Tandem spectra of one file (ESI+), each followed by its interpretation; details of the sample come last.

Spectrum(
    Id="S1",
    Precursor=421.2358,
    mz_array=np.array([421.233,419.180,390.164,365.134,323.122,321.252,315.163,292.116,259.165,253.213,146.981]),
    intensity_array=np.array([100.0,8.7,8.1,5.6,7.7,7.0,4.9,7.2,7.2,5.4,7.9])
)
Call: Ion formula probably C18H39NaO7P+. This scan alone may not settle the call. (p = 0.81). RT = 466 s.
Assigned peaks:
- 421.233: C18H39NaO7P+ precursor
- 323.122: C11H25NaO7P+ (C7H14 lost)
- 146.981: C2H5NaO4P+

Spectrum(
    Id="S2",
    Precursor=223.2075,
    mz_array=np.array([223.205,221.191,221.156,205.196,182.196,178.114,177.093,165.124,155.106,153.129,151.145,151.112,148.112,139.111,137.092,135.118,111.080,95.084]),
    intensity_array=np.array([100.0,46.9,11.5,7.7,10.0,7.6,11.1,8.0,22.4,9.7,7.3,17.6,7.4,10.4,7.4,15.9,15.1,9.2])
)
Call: Ion formula probably C15H27O+. RT = 482 s

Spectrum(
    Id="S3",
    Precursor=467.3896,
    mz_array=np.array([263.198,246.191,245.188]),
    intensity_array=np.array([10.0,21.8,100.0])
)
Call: Ion formula probably C30H52NaO2+. This scan alone may not settle the call. (p = 0.76). RT = 504 s

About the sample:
Sample origin: Cyanobacteria
Mass spectrometer: maXis
Preparation in this study: Crude extracts of field-collected cyanobacteria analysed by LC-MS/MS on a Bruker maXis instrument.
Method: maXis LC-MS/MS
Material: field-collected marine cyanobacteria crude extract
Study: Marine Cyanobacteria of Panamanian and Red Sea Origin
Tags: cyanobacteria
